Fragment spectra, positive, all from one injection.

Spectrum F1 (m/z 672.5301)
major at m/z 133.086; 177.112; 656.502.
Best ion formula, uncertain: C34H74NO11+. RT 8.0 min.
Annotated peaks: 133.086 = C6H13O3+; 177.112 = C8H17O4+; 656.502 = C33H70NO11+ (loss of CH4)

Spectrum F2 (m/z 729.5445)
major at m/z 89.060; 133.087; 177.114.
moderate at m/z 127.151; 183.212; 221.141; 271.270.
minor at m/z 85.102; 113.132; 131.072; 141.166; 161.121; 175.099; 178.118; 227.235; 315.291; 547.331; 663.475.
Best ion formula, uncertain: C37H77O13+. This ion alone may not settle the call. RT 7.4 min.
Annotated peaks: 85.102 = C6H13+; 89.060 = C4H9O2+; 113.132 = C8H17+; 131.072 = C6H11O3+; 133.087 = C6H13O3+; 141.166 = C10H21+; 177.114 = C8H17O4+; 183.212 = C13H27+; 221.141 = C10H21O5+; 227.235 = C15H31O+; 315.291 = C19H39O3+; 547.331 = C24H51O13+; 663.475 = C35H67O11+ (loss of C2H10O2)

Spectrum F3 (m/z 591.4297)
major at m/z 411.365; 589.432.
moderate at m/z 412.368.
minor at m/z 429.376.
C35H59O7+; most likely C35H58O7 as [M+H]+. No structure assigned. A better scan would help confirm this. RT 8.0 min.
Structure candidates for C35H58O7 [M+H]+, most likely first: CCC(CCC(C)C1CCC2C3C(=O)C=C4CC(OC5OC(CO)C(O)C(O)C5O)CCC4(C)C3CCC12C)C(C)C, p=0.38; not listed, p=0.62
Annotated peaks: 411.365 = C29H47O+; 429.376 = C29H49O2+

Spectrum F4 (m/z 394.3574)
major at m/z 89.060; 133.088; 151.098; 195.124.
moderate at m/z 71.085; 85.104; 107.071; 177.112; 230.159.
[M+NH4]+ of C21H44O5; a weak lead is 2-[2-[2-(2-tridecoxyethoxy)ethoxy]ethoxy]ethanol, CCCCCCCCCCCCCOCCOCCOCCOCCO or something close to it. Likely class: Organooxygen compounds. A better scan would help confirm this. RT 7.5 min.
Structure candidates for C21H44O5 [M+NH4]+, most likely first: 2-[2-[2-(2-tridecoxyethoxy)ethoxy]ethoxy]ethanol, CCCCCCCCCCCCCOCCOCCOCCOCCO, p=0.53; not listed, p=0.47
Annotated peaks: 71.085 = C5H11+; 107.071 = C4H11O3+; 151.098 = C6H15O4+; 195.124 = C8H19O5+

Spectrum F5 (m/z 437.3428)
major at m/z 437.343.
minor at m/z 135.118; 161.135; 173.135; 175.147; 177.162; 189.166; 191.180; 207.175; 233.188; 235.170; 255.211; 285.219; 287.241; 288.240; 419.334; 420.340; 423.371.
Best ion formula, uncertain: C30H45O2+. RT 8.9 min.
Annotated peaks: 135.118 = C10H15+; 161.135 = C12H17+; 173.135 = C13H17+; 175.147 = C13H19+; 189.166 = C14H21+; 191.180 = C14H23+; 207.175 = C14H23O+; 233.188 = C16H25O+; 235.170 = C15H23O2+; 255.211 = C19H27+; 285.219 = C20H29O+; 419.334 = C30H43O+ (loss of H2O); 437.343 = C30H45O2+ (precursor)

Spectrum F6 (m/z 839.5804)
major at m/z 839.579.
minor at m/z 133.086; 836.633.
Best ion formula, uncertain: C41H84NaO15+. A better scan would help confirm this. RT 7.4 min.
Structure candidates for C41H84O15 [M+Na]+, most likely first: CCCCCCCCCCCCCOCCOCCOCCOCCOCCOCCOCCOCCOCCOCCOCCOCCOCCOCCO, p=0.29; CC(C)CCCCCCCCCCOCCOCCOCCOCCOCCOCCOCCOCCOCCOCCOCCOCCOCCOCCO, p=0.03; not listed, p=0.68
Annotated peaks: 133.086 = C6H13O3+; 839.579 = C41H84NaO15+ (precursor)

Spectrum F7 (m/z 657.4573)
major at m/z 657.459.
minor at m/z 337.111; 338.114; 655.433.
The ion is C34H66NaO10+. A better scan would help confirm this. RT 8.5 min.

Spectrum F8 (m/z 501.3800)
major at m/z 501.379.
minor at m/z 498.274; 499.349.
Best ion formula, uncertain: C26H54NaO7+. This ion alone may not settle the call. RT 8.1 min.

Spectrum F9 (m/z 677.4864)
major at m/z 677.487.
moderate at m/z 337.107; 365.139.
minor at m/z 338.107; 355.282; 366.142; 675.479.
Best ion formula, uncertain: C34H70NaO11+. This ion alone may not settle the call. RT 7.7 min.

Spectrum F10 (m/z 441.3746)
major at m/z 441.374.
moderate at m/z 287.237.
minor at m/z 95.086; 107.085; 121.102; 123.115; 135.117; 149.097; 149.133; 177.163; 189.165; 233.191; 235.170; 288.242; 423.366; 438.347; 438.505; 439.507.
C30H49O2+; most likely C30H48O2 as [M+H]+. No structure assigned. A better scan would help confirm this. RT 8.9 min.
Structure candidates for C30H48O2 [M+H]+, most likely first: 11-oxo-alpha-amyrin, CC1CCC2(C)CCC3(C)C(=CC(=O)C4C5(C)CCC(O)C(C)(C)C5CCC43C)C2C1C, p=0.12; 11-oxo-beta-amyrin, CC1(C)CCC2(C)CCC3(C)C(=CC(=O)C4C5(C)CCC(O)C(C)(C)C5CCC43C)C2C1, p=0.10; not listed, p=0.78
Annotated peaks: 95.086 = C7H11+; 107.085 = C8H11+; 121.102 = C9H13+; 123.115 = C9H15+; 135.117 = C10H15+; 149.097 = C10H13O+; 149.133 = C11H17+; 177.163 = C13H21+; 189.165 = C14H21+; 233.191 = C16H25O+; 235.170 = C15H23O2+; 287.237 = C20H31O+; 423.366 = C30H47O+ (loss of H2O); 441.374 = C30H49O2+ (precursor)

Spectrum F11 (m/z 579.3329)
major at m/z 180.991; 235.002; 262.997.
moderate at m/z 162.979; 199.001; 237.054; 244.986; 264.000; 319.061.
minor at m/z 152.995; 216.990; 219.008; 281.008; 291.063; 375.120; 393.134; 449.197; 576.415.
Best ion formula, uncertain: C28H52O10P+. A better scan would help confirm this. RT 8.2 min.

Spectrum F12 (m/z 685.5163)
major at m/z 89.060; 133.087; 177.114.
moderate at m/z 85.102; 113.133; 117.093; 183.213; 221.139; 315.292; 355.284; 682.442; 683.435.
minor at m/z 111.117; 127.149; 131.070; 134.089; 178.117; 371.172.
C35H73O12+; most likely C35H72O12 as [M+H]+. No structure assigned. RT 7.3 min.
Structure candidates for C35H72O12 [M+H]+, most likely first: CCCCCCCCCCCCCOCCOCCOCCOCCOCCOCCOCCOCCOCCOCCOCCO, p=0.42; CC(C)CCCCCCCCCCOCCOCCOCCOCCOCCOCCOCCOCCOCCOCCOCCO, p=0.05; not listed, p=0.53
Annotated peaks: 85.102 = C6H13+; 89.060 = C4H9O2+; 111.117 = C8H15+; 113.133 = C8H17+; 117.093 = C6H13O2+; 127.149 = C9H19+; 131.070 = C6H11O3+; 133.087 = C6H13O3+; 177.114 = C8H17O4+; 221.139 = C10H21O5+; 315.292 = C19H39O3+; 355.284 = C21H39O4+

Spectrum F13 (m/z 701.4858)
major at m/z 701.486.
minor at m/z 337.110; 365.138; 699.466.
Best ion formula, uncertain: C36H70NaO11+. A better scan would help confirm this. RT 8.4 min.

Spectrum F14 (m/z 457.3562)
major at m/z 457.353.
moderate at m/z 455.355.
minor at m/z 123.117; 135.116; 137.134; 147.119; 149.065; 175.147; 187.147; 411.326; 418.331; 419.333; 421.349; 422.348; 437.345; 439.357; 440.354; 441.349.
Best ion formula, uncertain: C30H47O3+. The selected precursor is its M+2 isotope peak. RT 8.1 min.

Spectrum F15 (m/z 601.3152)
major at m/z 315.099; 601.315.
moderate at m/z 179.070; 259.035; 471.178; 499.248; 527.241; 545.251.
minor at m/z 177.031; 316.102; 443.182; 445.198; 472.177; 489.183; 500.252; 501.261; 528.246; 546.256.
C28H51NaO10P+; most likely C28H51O10P as [M+Na]+. No structure assigned. A better scan would help confirm this. RT 8.2 min.
Annotated peaks: 443.182 = C19H33NaO8P+; 471.178 = C20H33NaO9P+; 489.183 = C20H35NaO10P+; 527.241 = C24H41NaO9P+ (loss of C4H10O); 545.251 = C24H43NaO10P+ (loss of C4H8); 601.315 = C28H51NaO10P+ (precursor)

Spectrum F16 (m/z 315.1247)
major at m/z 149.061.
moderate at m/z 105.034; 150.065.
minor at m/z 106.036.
[M+H]+ of C18H18O5; probably Diethylene glycol dibenzoate, O=C(OCCOCCOC(=O)c1ccccc1)c1ccccc1 or a near isomer. RT 8.0 min.
Structure candidates for C18H18O5 [M+H]+, most likely first: Diethylene glycol dibenzoate, O=C(OCCOCCOC(=O)c1ccccc1)c1ccccc1, p=0.42; not listed, p=0.58
Annotated peaks: 105.034 = C7H5O+; 149.061 = C9H9O2+

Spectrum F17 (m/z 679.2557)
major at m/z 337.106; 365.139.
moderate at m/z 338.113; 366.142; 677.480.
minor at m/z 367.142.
Candidate ion formulas, none certain: C40H39O10+ (82% of fragment height); C33H43O15+ (82% of fragment height). RT 8.2 min.

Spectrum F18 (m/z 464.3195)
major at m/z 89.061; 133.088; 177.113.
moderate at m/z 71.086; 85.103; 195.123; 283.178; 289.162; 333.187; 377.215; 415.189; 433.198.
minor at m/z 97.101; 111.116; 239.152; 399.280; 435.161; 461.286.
Small ions: 111.116 C8H15+, 97.101 C7H13+, 89.061 C4H9O2+, 85.103 C6H13+, 71.086 C5H11+. Commonly read as 89.061 (polyethylene glycol unit), though other structures fit. RT 7.3 min.

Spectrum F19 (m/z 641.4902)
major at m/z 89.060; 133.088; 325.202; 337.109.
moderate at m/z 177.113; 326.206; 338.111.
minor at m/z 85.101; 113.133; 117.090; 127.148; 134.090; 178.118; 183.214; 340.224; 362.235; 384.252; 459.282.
C33H69O11+; most likely C33H68O11 as [M+H]+. No structure assigned. A better scan would help confirm this. RT 7.4 min.
Structure candidates for C33H68O11 [M+H]+, most likely first: C13-Alcohol-10-ethoxylate, CCCCCCCCCCCCCOCCOCCOCCOCCOCCOCCOCCOCCOCCOCCO, p=0.27; not listed, p=0.73
Annotated peaks: 85.101 = C6H13+; 89.060 = C4H9O2+; 117.090 = C6H13O2+; 127.148 = C9H19+; 133.088 = C6H13O3+; 177.113 = C8H17O4+; 325.202 = C18H29O5+

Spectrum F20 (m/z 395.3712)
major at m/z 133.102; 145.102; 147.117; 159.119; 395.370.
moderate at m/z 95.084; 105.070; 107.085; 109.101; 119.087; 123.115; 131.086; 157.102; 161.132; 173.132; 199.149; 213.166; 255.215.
C29H47+; most likely C29H50O2 as [M+H-2H2O]+. No structure assigned. Likely class: Steroids and steroid derivatives. RT 7.9 min.
Annotated peaks: 95.084 = C7H11+; 105.070 = C8H9+; 107.085 = C8H11+; 109.101 = C8H13+; 119.087 = C9H11+; 131.086 = C10H11+; 133.102 = C10H13+; 145.102 = C11H13+; 147.117 = C11H15+; 157.102 = C12H13+; 159.119 = C12H15+; 161.132 = C12H17+; 173.132 = C13H17+; 199.149 = C15H19+; 213.166 = C16H21+; 395.370 = C29H47+ (precursor)

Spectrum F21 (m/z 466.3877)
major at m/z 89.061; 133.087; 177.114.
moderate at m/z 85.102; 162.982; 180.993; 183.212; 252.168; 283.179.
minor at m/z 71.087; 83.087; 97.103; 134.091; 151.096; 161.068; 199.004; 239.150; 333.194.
Small ions: 97.103 C7H13+, 89.061 C4H9O2+, 85.102 C6H13+, 83.087 C6H11+, 71.087 C5H11+. Commonly read as 89.061 (polyethylene glycol unit), though other structures fit. RT 7.5 min.

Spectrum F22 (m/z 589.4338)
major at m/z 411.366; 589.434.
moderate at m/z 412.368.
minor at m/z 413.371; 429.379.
Best ion formula, uncertain: C30H62NaO9+. This ion alone may not settle the call. RT 7.9 min.

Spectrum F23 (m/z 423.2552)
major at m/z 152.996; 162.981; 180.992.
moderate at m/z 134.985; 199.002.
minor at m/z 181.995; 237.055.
Tentatively dibutyl 2-dibutoxyphosphorylbutanedioate, CCCCOC(=O)CC(C(=O)OCCCC)P(=O)(OCCCC)OCCCC (C20H39O7P, [M+H]+). A better scan would help confirm this. RT 7.5 min.
Structure candidates for C20H39O7P [M+H]+, most likely first: dibutyl 2-dibutoxyphosphorylbutanedioate, CCCCOC(=O)CC(C(=O)OCCCC)P(=O)(OCCCC)OCCCC, p=0.52; not listed, p=0.48
Annotated peaks: 134.985 = C3H4O4P+; 152.996 = C3H6O5P+; 162.981 = C4H4O5P+; 180.992 = C4H6O6P+; 237.055 = C8H14O6P+

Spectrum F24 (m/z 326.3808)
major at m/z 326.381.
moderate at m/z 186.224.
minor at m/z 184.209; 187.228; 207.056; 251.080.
Best ion formula, uncertain: C22H48N+. RT 7.8 min.

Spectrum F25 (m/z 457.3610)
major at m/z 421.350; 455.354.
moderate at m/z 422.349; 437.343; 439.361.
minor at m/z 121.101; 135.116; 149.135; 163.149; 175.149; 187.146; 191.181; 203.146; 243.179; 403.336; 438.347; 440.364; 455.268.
Best ion formula, uncertain: C30H47O3+. The selected precursor is its M+2 isotope peak. RT 8.0 min.

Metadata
Source: Homo sapiens
Acquired on: maXis
Preparation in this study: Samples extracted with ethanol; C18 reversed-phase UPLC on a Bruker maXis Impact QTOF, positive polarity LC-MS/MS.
Material: skin swab
Clinical group: healthy late preterm infant
Method: C18 RP-UPLC maXis Impact positive mode
Repository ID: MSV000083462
